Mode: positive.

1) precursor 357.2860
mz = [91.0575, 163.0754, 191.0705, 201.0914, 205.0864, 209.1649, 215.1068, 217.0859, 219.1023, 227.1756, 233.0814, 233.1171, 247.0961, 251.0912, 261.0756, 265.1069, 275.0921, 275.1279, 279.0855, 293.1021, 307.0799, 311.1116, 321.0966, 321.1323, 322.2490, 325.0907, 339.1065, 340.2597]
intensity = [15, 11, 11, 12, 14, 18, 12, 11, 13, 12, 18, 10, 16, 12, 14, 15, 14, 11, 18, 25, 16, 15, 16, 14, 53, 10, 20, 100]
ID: Neutral losses: NH3 to 340.2597, H2O + NH3 to 322.2490. Candidate ion formulas, none certain: C18H37N4O3+ (score 0.72, explains 28%). If right, neutral C18H36N4O3, [M+H]+. Under C18H37N4O3+: fragment formulas: 340.2597 C18H34N3O3+, 322.2490 C18H32N3O2+, 227.1756 C12H23N2O2+, 209.1649 C12H21N2O+, 191.0705 C11H11O3+, 163.0754 C10H11O2+. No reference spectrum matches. Retention 10.0 min.

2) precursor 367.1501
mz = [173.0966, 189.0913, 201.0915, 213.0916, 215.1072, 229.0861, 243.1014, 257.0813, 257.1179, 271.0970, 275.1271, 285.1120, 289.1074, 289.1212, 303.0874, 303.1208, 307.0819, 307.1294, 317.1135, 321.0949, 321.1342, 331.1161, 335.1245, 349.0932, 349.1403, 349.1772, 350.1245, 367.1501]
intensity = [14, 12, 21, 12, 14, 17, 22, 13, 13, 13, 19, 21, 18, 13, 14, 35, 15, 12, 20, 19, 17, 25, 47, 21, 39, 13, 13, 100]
annotation = ["C12H13O+", "C12H13O2+", "C13H13O2+", "C14H13O2+", "C14H15O2+", "C14H13O3+", "C15H15O3+", "C15H13O4+", "C16H17O3+", "C16H15O4+ (CH8N2O3 lost)", "", "", "C16H17O5+ (CH6N2O2 lost)", "", "C16H15O6+ (CH8N2O lost)", "", "C15H15O7+ (C2H8N2 lost)", "C15H19N2O5+ (C2H4O2 lost)", "C16H17N2O5+ (CH6O2 lost)", "", "", "", "C16H19N2O6+ (CH4O lost)", "", "C17H21N2O6+ (H2O lost)", "", "C17H20NO7+ (NH3 lost)", "C17H23N2O7+ precursor"]
ID: Best ion formula, uncertain: C17H23N2O7+. This ion alone may not settle the call. (p = 0.56). Retention 10.1 min.

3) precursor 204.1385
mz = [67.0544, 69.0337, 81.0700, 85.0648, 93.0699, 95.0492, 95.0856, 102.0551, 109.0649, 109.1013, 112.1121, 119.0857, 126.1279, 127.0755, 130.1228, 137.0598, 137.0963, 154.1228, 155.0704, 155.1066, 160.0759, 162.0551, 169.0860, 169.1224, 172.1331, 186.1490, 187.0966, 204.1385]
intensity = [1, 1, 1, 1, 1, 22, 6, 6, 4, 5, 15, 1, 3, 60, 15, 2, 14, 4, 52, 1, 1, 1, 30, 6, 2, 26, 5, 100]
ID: Best ion formula, uncertain: C13H18NO+. This ion alone may not settle the call. Retention 10.2 min.

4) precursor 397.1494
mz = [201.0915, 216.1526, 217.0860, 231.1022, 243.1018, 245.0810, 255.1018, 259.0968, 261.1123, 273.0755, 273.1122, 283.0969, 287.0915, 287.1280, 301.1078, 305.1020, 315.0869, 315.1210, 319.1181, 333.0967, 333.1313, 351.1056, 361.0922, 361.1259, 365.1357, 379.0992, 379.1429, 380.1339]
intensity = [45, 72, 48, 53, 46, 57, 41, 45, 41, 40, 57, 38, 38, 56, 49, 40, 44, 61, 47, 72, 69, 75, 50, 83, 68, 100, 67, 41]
annotation = ["C13H13O2+", "", "C13H13O3+", "C14H15O3+", "C15H15O3+", "C14H13O4+", "C16H15O3+", "C15H15O4+", "C15H17O4+", "", "C16H17O4+", "C17H15O4+", "C16H15O5+", "C17H19O4+", "C17H17O5+ (C2H8O4 lost)", "C16H17O6+ (C3H8O3 lost)", "C17H15O6+ (C2H10O3 lost)", "", "C17H19O6+ (C2H6O3 lost)", "C17H17O7+ (C2H8O2 lost)", "", "", "", "", "", "", "", ""]
ID: Likely formula C19H24O9 ([M+H]+, ion C19H25O9+). (p = 0.96). Retention 10.1 min.

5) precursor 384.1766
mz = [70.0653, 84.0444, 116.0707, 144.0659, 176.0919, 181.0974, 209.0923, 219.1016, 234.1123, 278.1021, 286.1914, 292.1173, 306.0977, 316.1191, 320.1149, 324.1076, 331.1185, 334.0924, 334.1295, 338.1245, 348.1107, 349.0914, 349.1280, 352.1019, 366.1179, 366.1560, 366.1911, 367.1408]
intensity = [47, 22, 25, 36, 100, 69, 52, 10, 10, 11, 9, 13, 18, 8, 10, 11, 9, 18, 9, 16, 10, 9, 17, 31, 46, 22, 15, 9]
annotation = ["C4H8N+", "C4H6NO+", "C5H10NO2+", "C6H10NO3+", "C7H14NO4+", "C9H13N2O2+", "C10H13N2O3+", "C13H15O3+", "C13H16NO3+", "C14H16NO5+", "", "C15H18NO5+ (C2H8N2O2 lost)", "C15H16NO6+ (C2H10N2O lost)", "", "", "C15H18NO7+ (C2H8N2 lost)", "", "", "", "C16H20NO7+ (CH6N2 lost)", "", "", "", "", "", "", "", ""]
ID: Best ion formula, uncertain: C17H26N3O7+. (p = 0.54). Retention 10.1 min.

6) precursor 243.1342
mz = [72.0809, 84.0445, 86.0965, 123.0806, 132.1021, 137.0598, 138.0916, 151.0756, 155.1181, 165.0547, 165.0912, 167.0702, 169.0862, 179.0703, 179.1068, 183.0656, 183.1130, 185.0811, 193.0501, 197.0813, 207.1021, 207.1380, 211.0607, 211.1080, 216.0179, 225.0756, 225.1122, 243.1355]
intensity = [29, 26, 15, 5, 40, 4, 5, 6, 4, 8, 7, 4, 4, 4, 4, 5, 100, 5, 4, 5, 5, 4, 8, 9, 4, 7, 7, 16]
annotation = ["C4H10N+", "C4H6NO+", "C5H12N+", "C8H11O+", "C6H14NO2+", "C8H9O2+", "C8H12NO+", "C9H11O2+ (C2H8N2O2 lost)", "C8H15N2O+ (C3H4O3 lost)", "C9H9O3+ (C2H10N2O lost)", "C10H13O2+ (CH6N2O2 lost)", "C9H11O3+ (C2H8N2O lost)", "C9H13O3+ (C2H6N2O lost)", "", "", "C9H11O4+ (C2H8N2 lost)", "C9H15N2O2+ (C2H4O2 lost)", "C9H13O4+ (C2H6N2 lost)", "", "C10H13O4+ (CH6N2 lost)", "", "", "", "C10H15N2O3+ (CH4O lost)", "", "", "", "C11H19N2O4+ precursor"]
ID: Likely formula C11H18N2O4 ([M+H]+, ion C11H19N2O4+). (p = 0.70). Retention 10.1 min.

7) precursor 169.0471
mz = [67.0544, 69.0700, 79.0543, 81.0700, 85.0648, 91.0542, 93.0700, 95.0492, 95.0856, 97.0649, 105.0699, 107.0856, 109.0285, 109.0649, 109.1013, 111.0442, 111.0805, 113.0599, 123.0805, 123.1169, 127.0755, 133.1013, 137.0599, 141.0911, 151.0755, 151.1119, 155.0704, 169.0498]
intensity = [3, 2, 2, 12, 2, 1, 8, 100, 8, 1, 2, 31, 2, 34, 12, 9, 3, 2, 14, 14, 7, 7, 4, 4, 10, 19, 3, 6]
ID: Best ion formula, uncertain: C6H10NaO4+. The call may need more than this one scan. Much of the strong signal is not assigned to this ion. Retention 10.0 min.

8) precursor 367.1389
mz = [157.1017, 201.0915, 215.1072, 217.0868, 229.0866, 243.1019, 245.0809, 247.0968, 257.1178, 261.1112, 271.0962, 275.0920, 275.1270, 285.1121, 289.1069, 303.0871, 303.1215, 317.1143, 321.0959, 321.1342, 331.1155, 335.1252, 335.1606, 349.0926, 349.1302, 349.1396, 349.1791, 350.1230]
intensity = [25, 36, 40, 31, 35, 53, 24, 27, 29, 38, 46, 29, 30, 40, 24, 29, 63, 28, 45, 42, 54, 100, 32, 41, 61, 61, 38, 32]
annotation = ["C12H13+", "C13H13O2+", "C14H15O2+", "C13H13O3+", "C14H13O3+", "C15H15O3+", "C14H13O4+", "C14H15O4+", "C16H17O3+", "", "C16H15O4+ (C2H8O4 lost)", "C15H15O5+ (C3H8O3 lost)", "", "C17H17O4+ (CH6O4 lost)", "C16H17O5+ (C2H6O3 lost)", "C16H15O6+ (C2H8O2 lost)", "", "", "", "C17H21O6+ (CH2O2 lost)", "", "", "", "", "", "", "", ""]
ID: Likely formula C18H22O8 ([M+H]+, ion C18H23O8+). (p = 0.94). Retention 10.1 min.

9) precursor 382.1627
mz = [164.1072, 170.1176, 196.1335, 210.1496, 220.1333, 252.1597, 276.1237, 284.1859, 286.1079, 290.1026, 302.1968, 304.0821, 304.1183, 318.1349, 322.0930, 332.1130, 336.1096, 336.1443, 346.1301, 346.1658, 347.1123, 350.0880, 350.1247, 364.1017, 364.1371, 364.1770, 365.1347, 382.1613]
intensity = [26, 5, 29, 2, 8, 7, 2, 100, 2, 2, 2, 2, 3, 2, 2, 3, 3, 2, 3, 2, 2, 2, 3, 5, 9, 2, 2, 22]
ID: Neutral losses: H3PO4 to 284.1859. Candidate ion formulas, none certain: C15H29NO8P+ (score 0.75, explains 62%). Under C15H29NO8P+: peaks explained: 284.1859 C15H26NO4+, 252.1597 C14H22NO3+, 220.1333 C13H18NO2+, 196.1335 C11H18NO2+, 170.1176 C9H16NO2+, 164.1072 C10H14NO+. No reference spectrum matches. Retention 10.2 min.

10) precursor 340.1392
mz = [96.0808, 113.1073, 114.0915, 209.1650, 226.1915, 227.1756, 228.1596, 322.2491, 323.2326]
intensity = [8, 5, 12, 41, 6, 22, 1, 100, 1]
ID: Best ion formula, uncertain: C16H22NO7+. This ion alone may not settle the call. Much of the strong signal is not assigned to this ion. Retention 10.0 min.

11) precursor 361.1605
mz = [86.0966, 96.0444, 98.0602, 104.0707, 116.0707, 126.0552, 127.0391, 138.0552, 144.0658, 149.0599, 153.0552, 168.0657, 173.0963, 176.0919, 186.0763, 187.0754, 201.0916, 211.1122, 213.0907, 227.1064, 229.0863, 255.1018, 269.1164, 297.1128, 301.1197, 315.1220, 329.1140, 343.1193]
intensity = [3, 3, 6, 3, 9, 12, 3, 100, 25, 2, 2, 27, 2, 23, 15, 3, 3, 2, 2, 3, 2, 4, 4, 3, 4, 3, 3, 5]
annotation = ["", "", "C5H8NO+", "", "C5H10NO2+", "C6H8NO2+", "", "C7H8NO2+", "C6H10NO3+", "", "", "C8H10NO3+", "", "C7H14NO4+", "C8H12NO4+", "", "", "", "", "", "", "", "", "", "", "", "", ""]
ID: Best ion formula, uncertain: C15H25N2O8+. (p = 0.62). Retention 10.2 min.
Ranked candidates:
COC(=O)C(C)NC(=O)C(C)OC1C(O)C2COC(O2)C1NC(C)=O as [M+H]+ (in silico) (0.09)
COC(=O)C(C)NC(=O)C(C)OC1C(O)C(CO)OC(O)C1NC(C)=O as [M+H-H2O]+ (in silico) (0.04)
something else (0.87)

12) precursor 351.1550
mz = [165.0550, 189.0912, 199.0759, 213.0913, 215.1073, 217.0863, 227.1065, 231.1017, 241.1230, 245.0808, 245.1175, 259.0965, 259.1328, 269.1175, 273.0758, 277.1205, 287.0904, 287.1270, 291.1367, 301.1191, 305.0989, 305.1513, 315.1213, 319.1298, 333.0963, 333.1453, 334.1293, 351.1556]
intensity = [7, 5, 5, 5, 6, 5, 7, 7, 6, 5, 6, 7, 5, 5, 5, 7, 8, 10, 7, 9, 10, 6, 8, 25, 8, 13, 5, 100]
annotation = ["C9H9O3+", "C12H13O2+", "C13H11O2+", "C14H13O2+", "C14H15O2+", "C13H13O3+", "C15H15O2+", "C14H15O3+", "C16H17O2+", "C14H13O4+", "C15H17O3+", "C15H15O4+ (C2H8N2O2 lost)", "C16H19O3+ (CH4N2O3 lost)", "", "C15H13O5+ (C2H10N2O lost)", "", "", "", "", "C16H17N2O4+ (CH6O2 lost)", "", "", "", "C16H19N2O5+ (CH4O lost)", "", "C17H21N2O5+ (H2O lost)", "C17H20NO6+ (NH3 lost)", "C17H23N2O6+ precursor"]
ID: Best ion formula, uncertain: C17H23N2O6+. This scan alone may not settle the call. (p = 0.80). Retention 10.0 min.

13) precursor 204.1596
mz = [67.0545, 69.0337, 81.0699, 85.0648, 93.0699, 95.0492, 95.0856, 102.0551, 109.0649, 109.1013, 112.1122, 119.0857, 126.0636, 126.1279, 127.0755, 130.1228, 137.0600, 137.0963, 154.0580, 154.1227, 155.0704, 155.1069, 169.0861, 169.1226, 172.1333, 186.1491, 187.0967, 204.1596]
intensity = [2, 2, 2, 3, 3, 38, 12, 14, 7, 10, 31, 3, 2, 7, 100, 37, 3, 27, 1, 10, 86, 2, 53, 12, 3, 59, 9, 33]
annotation = ["", "", "", "", "", "C6H7O+", "C7H11+", "C4H8NO2+", "C7H9O+ (C3H13NO2 lost)", "C8H13+ (C2H9NO3 lost)", "C7H14N+ (C3H8O3 lost)", "", "", "C8H16N+ (C2H6O3 lost)", "C7H11O2+ (C3H11NO lost)", "C7H16NO+ (C3H6O2 lost)", "", "C9H13O+ (CH9NO2 lost)", "", "C9H16NO+ (CH6O2 lost)", "", "", "", "C10H17O2+ (H2O + NH3 lost)", "", "C10H20NO2+ (H2O lost)", "", "C10H22NO3+ precursor"]
ID: Likely formula C10H21NO3 ([M+H]+, ion C10H22NO3+). (p = 0.86). Retention 10.2 min.

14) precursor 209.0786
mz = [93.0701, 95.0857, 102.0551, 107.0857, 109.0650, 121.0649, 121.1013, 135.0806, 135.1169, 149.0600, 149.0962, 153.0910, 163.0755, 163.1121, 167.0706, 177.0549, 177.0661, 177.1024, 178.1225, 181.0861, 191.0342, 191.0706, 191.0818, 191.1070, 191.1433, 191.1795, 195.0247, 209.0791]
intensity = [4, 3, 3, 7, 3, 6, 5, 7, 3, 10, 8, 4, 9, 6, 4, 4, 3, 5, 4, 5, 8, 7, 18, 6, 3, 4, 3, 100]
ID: Best ion formula, uncertain: C9H14NaO4+. This scan alone may not settle the call. Retention 10.0 min.

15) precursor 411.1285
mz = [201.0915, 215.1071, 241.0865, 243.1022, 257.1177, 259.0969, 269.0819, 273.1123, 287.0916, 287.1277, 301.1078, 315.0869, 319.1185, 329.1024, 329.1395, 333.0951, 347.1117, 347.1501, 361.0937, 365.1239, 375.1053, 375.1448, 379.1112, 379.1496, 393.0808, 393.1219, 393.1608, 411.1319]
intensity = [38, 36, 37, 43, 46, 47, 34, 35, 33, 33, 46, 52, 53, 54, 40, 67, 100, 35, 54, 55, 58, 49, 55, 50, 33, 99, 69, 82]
annotation = ["C13H13O2+", "C14H15O2+", "C15H13O3+", "C15H15O3+", "C16H17O3+", "C15H15O4+", "C16H13O4+", "C16H17O4+", "C16H15O5+", "C17H19O4+", "C17H17O5+", "C17H15O6+ (C2H8O4 lost)", "C17H19O6+ (C2H4O4 lost)", "C18H17O6+ (CH6O4 lost)", "", "", "", "", "", "C18H21O8+ (CH2O2 lost)", "", "", "", "", "", "", "", "C19H23O10+ precursor"]
ID: Best ion formula, uncertain: C19H23O10+. (p = 0.67). Retention 10.1 min.

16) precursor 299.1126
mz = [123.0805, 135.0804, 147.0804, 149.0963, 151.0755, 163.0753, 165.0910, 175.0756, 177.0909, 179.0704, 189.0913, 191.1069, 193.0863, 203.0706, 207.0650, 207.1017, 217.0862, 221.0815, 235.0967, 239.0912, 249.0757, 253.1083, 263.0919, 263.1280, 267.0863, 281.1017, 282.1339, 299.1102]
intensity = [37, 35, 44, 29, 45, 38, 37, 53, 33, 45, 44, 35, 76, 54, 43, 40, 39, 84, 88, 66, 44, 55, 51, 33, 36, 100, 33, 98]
annotation = ["C8H11O+", "C9H11O+", "C10H11O+", "C10H13O+", "C9H11O2+", "C10H11O2+", "C10H13O2+", "C11H11O2+", "C11H13O2+", "C10H11O3+", "C12H13O2+", "C12H15O2+", "C11H13O3+", "C12H11O3+ (C2H8O4 lost)", "C11H11O4+ (C3H8O3 lost)", "C12H15O3+ (C2H4O4 lost)", "C13H13O3+ (CH6O4 lost)", "C12H13O4+ (C2H6O3 lost)", "C13H15O4+ (CH2O2 + H2O lost)", "C12H15O5+ (C2H4O2 lost)", "C13H13O5+ (CH6O2 lost)", "C13H17O5+ (CH2O2 lost)", "C14H15O5+ (2 H2O lost)", "", "C13H15O6+ (CH4O lost)", "C14H17O6+ (H2O lost)", "", "C14H19O7+ precursor"]
ID: Likely formula C14H18O7 ([M+H]+, ion C14H19O7+). (p = 0.85). Retention 10.2 min.

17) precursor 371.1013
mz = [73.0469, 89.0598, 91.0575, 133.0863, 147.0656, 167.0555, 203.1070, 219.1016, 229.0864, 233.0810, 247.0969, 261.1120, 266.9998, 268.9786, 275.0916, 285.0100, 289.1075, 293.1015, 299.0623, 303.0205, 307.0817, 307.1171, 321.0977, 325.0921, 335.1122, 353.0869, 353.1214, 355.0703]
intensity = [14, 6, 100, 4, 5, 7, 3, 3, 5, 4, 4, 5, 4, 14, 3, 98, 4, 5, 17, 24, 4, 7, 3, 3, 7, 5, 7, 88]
annotation = ["", "", "C4H11S+", "", "", "", "", "", "", "", "", "C13H19F2OS+", "", "", "", "", "C14H19F2O2S+ (CFN2Na lost)", "", "", "", "", "", "", "", "", "", "", "C14H15F3N2NaO2S+ (CH4 lost)"]
ID: Tentatively COC(=O)CCN1CCN(c2cccc(SC(F)(F)F)c2)CC1 or a related isomer (C15H19F3N2O2S, [M+Na]+). (p = 0.55). Retention 10.1 min.

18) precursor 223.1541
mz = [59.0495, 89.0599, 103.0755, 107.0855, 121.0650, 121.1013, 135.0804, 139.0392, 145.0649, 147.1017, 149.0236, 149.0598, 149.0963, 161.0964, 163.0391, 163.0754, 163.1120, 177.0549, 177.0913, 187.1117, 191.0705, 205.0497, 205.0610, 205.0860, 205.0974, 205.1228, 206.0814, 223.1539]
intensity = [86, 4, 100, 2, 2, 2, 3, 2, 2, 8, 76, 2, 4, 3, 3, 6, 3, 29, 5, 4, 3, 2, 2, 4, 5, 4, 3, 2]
annotation = ["C3H7O+", "C4H9O2+", "C5H11O2+", "", "", "", "", "", "", "C7H15O3+ (C3H8O2 lost)", "", "", "", "", "", "", "", "", "", "", "", "", "", "", "", "", "", "C10H23O5+ precursor"]
ID: Tentatively Tetraglyme, COCCOCCOCCOCCOC or a related isomer (C10H22O5, [M+H]+). (p = 0.66). Retention 10.2 min.

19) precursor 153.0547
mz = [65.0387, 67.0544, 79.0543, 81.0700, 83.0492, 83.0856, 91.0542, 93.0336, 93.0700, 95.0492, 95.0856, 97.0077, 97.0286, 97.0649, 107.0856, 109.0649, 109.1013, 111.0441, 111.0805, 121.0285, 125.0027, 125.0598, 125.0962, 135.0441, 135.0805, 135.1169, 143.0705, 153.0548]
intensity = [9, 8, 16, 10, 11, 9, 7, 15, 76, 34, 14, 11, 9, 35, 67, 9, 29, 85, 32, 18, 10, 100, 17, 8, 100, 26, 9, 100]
annotation = ["C5H5+ (C3H4O3 lost)", "C5H7+ (C3H2O3 lost)", "C6H7+ (C2H2O3 lost)", "C6H9+ (C2O3 lost)", "C5H7O+ (C3H2O2 lost)", "", "C7H7+ (CH2O3 lost)", "C6H5O+ (C2H4O2 lost)", "", "C6H7O+ (C2H2O2 lost)", "", "", "C5H5O2+ (C3H4O lost)", "C6H9O+ (C2O2 lost)", "", "C7H9O+ (CO2 lost)", "", "C6H7O2+ (C2H2O lost)", "", "C7H5O2+ (CH4O lost)", "", "C7H9O2+ (CO lost)", "", "C8H7O2+ (H2O lost)", "", "", "", "C8H9O3+ precursor"]
ID: The ion is C8H9O3+. (p = 1.00). Retention 10.0 min.

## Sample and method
Source given for the study: environmental samples
Study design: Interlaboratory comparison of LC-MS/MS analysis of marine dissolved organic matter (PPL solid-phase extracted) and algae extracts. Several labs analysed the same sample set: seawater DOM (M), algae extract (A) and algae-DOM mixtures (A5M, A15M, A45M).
Material: algae extract 45% in marine DOM
Method: laboratory 24
Extract: PPL solid-phase extraction
Dataset: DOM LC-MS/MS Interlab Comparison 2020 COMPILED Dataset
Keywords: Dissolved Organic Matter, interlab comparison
